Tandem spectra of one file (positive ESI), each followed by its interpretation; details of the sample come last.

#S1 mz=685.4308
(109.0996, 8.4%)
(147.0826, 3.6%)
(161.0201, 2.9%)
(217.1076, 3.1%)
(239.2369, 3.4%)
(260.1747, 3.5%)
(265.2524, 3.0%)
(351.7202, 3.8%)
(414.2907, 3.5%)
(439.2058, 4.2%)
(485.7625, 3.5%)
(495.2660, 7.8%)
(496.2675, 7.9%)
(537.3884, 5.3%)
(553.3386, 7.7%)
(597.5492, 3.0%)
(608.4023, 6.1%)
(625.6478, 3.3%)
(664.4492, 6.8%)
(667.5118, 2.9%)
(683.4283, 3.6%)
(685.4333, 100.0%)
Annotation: Tentative composition C42H63NaO4P+. A better scan would help confirm this. RT 10.9 min.

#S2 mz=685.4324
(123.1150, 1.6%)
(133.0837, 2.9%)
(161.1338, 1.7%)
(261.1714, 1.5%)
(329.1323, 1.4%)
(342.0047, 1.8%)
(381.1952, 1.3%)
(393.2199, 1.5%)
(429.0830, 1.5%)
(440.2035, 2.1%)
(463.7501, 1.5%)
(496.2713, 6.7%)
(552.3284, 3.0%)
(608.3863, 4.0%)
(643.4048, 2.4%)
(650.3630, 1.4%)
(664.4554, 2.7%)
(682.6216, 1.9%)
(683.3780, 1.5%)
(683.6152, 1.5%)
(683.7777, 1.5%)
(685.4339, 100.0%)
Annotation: Tentative composition C42H63NaO4P+. A better scan would help confirm this. RT 10.9 min.

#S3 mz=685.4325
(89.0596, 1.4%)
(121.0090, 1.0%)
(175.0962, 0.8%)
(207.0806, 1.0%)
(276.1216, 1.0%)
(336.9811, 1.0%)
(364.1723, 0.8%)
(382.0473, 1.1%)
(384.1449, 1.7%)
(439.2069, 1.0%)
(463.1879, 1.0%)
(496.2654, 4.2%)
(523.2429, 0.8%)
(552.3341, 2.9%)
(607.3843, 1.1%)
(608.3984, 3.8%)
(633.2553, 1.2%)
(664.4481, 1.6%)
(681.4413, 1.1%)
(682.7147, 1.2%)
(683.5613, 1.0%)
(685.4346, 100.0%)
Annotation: Tentative composition C42H63NaO4P+. A better scan would help confirm this. RT 11.0 min.

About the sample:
Acquired on: impact
Preparation in this study: Cultures extracted with 1:1 ethyl acetate/methanol, dried, resuspended in methanol with glycocholic acid, diluted 10-fold. Bruker Maxis II qTOF, Agilent UPLC, Kinetex C18, 9 min water-acetonitrile gradient with 0.1% formic acid, positive mode data-dependent MS/MS.
Run type: standard
Study: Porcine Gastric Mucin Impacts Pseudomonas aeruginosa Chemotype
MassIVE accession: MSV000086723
